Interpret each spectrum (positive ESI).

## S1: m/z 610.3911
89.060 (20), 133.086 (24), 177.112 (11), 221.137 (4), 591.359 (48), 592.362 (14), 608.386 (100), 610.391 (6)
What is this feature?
Fragments with one fitting formula: 89.060 C4H9O2+. Formula: undetermined. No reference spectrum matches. RT 3.1 min.

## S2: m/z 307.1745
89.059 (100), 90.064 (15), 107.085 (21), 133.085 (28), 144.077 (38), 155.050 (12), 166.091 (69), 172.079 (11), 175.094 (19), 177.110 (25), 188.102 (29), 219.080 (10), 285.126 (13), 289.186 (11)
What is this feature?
Fragments with one fitting formula: 107.085 C8H11+, 89.059 C4H9O2+. Formula: undetermined. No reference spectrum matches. RT 3.1 min.

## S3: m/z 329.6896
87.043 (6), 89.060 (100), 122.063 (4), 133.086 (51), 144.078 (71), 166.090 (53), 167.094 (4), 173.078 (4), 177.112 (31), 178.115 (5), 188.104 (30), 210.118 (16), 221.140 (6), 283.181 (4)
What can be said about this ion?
Fragments with one fitting formula: 89.060 C4H9O2+, 87.043 C4H7O2+. Formula: undetermined. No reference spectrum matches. RT 3.2 min.

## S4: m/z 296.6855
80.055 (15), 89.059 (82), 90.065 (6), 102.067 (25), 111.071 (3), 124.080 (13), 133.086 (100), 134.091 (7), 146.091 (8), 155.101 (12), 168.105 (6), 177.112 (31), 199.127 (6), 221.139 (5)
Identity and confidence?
Fragments with one fitting formula: 89.059 C4H9O2+. Formula: undetermined. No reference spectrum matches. RT 3.2 min.

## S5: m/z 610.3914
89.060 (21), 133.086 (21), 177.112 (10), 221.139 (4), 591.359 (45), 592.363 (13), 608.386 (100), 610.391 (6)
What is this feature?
Fragments with one fitting formula: 89.060 C4H9O2+. Formula: undetermined. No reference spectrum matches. RT 3.1 min.

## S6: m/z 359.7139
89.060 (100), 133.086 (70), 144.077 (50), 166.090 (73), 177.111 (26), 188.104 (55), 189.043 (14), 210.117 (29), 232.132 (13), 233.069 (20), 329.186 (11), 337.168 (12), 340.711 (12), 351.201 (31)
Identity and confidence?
Fragments with one fitting formula: 89.060 C4H9O2+. Formula: undetermined. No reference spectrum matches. RT 3.3 min.

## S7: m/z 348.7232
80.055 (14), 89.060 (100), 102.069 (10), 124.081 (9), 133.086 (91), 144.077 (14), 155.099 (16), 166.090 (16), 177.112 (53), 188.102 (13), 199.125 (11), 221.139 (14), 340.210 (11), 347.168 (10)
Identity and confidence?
Fragments with one fitting formula: 89.060 C4H9O2+. Formula: undetermined. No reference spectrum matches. RT 3.3 min.

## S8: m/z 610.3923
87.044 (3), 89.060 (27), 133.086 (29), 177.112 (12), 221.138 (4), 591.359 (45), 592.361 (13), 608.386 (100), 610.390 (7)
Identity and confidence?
Fragments with one fitting formula: 89.060 C4H9O2+. Formula: undetermined. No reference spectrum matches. RT 3.1 min.

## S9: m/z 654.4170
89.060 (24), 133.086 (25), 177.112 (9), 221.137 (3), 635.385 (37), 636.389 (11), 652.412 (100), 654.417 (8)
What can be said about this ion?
Tentatively HO-PEG14-OH, OCCOCCOCCOCCOCCOCCOCCOCCOCCOCCOCCOCCOCCOCCO (C28H58O15, [M+NH4]+). What was isolated is the M+2 isotope of that ion. Confidence 0.69. RT 3.2 min.

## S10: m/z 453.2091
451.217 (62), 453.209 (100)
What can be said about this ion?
Tentative composition C24H31F2O6+. This scan alone may not settle the call. RT 2.8 min.

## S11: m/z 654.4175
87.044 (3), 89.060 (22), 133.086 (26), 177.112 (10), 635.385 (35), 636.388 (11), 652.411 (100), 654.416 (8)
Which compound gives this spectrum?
Likely HO-PEG14-OH, OCCOCCOCCOCCOCCOCCOCCOCCOCCOCCOCCOCCOCCOCCO (C28H58O15, [M+NH4]+). What was isolated is the M+2 isotope of that ion. Confidence 0.73. RT 3.2 min.

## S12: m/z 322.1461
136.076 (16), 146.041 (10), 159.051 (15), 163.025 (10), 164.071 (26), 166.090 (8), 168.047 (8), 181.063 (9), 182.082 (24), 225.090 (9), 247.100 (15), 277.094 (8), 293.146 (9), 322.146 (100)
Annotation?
Fragments with one fitting formula: 136.076 C8H10NO+. Formula: undetermined. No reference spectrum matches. RT 3.2 min.

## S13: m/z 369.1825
89.060 (9), 103.039 (2, C4H7O3+), 133.083 (2), 144.078 (2), 159.046 (2), 166.087 (2, C9H12NO2+), 182.060 (2, C12H8NO+ loss of C9H17NO3), 195.094 (2), 204.053 (2, C10H8N2O3+•), 205.072 (2, C11H11NO3+•), 217.105 (3), 249.045 (3), 265.159 (3, C19H21O+ loss of C2H4N2O3), 369.181 (100)
Annotation?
Tentative composition C21H25N2O4+. This scan alone may not settle the call. Confidence 0.81. RT 3.3 min.

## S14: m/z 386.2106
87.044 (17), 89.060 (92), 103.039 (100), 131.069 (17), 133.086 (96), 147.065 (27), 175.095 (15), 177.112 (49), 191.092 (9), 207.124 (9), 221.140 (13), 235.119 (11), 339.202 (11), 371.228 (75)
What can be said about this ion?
Probably not a sample metabolite as such: magnesium adduct ion, MgC13H34N2O9+. Confidence 0.74. RT 2.7 min.

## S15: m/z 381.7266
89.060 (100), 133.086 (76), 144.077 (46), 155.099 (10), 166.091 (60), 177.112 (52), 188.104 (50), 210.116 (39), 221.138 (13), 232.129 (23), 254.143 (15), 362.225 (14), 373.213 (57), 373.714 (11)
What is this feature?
Fragments with one fitting formula: 89.060 C4H9O2+. Formula: undetermined. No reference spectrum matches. RT 3.3 min.

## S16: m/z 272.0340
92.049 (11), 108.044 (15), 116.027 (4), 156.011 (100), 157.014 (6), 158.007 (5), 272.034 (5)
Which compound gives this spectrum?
Tentative formulas, best first: C9H10N3O5S+ (score 0.58, explains 100%). The first would be C9H9N3O5S as [M+H]+. Assuming C9H10N3O5S+: assigned ions: 158.007 C5H4NO5+, 156.011 C6H6NO2S+, 108.044 C6H6NO+, 92.049 C6H6N+. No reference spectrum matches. RT 2.7 min.

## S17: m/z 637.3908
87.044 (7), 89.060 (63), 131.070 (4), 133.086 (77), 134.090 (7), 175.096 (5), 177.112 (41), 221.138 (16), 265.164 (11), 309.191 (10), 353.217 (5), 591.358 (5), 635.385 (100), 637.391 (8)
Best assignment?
Tentatively HO-PEG14-OH, OCCOCCOCCOCCOCCOCCOCCOCCOCCOCCOCCOCCOCCOCCO (C28H58O15, [M+H]+). What was isolated is the M+2 isotope of that ion. Confidence 0.51. RT 3.2 min.

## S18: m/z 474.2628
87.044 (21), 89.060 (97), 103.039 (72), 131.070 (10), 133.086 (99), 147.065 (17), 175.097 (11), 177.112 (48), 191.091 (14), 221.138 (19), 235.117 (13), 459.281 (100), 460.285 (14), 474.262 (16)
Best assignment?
Fragments with one fitting formula: 103.039 C4H7O3+, 89.060 C4H9O2+, 87.044 C4H7O2+. Formula: undetermined. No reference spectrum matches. RT 2.9 min.

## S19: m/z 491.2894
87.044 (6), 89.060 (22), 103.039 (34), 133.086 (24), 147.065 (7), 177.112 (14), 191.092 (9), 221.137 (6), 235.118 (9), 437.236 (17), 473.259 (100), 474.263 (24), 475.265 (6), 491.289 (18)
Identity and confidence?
Tentative composition C28H44O5P+. This spectrum alone may not be enough to confirm it. RT 2.9 min.

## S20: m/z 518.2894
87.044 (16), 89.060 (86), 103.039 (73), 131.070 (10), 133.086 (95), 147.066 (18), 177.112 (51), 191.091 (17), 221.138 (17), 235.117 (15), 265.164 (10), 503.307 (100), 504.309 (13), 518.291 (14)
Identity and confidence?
Fragments with one fitting formula: 131.070 C6H11O3+, 103.039 C4H7O3+, 89.060 C4H9O2+, 87.044 C4H7O2+. Formula: undetermined. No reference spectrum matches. RT 3.0 min.

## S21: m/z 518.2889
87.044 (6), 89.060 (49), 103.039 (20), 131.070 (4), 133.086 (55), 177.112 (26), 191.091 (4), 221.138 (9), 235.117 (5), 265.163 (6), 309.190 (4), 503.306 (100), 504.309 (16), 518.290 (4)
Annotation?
Fragments with one fitting formula: 103.039 C4H7O3+, 89.060 C4H9O2+, 87.044 C4H7O2+. Formula: undetermined. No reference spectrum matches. RT 3.0 min.

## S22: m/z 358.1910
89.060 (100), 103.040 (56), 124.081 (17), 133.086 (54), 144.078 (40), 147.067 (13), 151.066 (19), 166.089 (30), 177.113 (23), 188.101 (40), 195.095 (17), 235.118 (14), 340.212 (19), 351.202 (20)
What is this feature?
Tentative composition C20H25FN3O2+. May be an in-source fragment. RT 3.3 min.

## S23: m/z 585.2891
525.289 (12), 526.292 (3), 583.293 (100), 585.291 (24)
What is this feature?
Tentative composition C24H50KO13+. Another ion of the same compound would help confirm this. Much of the strong signal is not assigned to this ion. RT 3.1 min.

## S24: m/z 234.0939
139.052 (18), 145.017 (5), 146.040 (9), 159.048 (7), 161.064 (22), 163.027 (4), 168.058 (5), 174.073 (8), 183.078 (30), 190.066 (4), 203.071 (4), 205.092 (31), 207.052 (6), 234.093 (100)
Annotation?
Mass differences fit C2H4O2 to 174.073. Formula: undetermined. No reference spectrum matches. RT 2.8 min.

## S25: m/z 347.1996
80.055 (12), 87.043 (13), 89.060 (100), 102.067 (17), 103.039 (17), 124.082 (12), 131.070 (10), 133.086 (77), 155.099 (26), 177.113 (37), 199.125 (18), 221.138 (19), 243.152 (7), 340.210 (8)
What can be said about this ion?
Probably not a sample metabolite as such: magnesium adduct ion, MgC18H31N2OS+. Confidence 0.64. RT 3.3 min.

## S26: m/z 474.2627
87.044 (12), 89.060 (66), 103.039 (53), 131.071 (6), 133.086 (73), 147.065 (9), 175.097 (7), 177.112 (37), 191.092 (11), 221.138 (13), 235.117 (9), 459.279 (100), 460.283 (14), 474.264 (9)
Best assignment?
Fragments with one fitting formula: 131.071 C6H11O3+, 103.039 C4H7O3+, 89.060 C4H9O2+, 87.044 C4H7O2+. Formula: undetermined. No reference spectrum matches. RT 2.9 min.

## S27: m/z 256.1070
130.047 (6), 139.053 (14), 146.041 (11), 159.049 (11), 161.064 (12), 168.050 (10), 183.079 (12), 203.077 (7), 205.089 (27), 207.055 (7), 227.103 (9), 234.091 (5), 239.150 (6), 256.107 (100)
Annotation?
Formula: undetermined. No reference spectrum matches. RT 2.9 min.

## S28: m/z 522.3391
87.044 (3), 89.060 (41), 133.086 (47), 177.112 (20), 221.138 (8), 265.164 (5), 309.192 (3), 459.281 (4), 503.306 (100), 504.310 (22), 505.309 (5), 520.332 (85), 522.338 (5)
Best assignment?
Tentative composition C22H50NO12+. What was isolated is the M+2 isotope of that ion. Confidence 0.54. RT 3.0 min.

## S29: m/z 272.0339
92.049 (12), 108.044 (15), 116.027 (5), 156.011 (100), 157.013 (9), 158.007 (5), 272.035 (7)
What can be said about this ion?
Tentative formulas, best first: C9H10N3O5S+ (score 0.81, explains 91%). The first would be C9H9N3O5S as [M+H]+. Assuming C9H10N3O5S+: peaks explained: 156.011 C6H6NO2S+, 116.027 C3H6N3S+, 108.044 C6H6NO+, 92.049 C6H6N+. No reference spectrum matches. RT 2.8 min.

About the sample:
Organism: Homo sapiens
Mass spectrometer: maXis
Study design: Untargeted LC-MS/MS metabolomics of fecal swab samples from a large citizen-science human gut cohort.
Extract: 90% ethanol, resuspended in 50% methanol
Material: feces
Clinical group: healthy
Study: AmericanGut3K dataset
Repository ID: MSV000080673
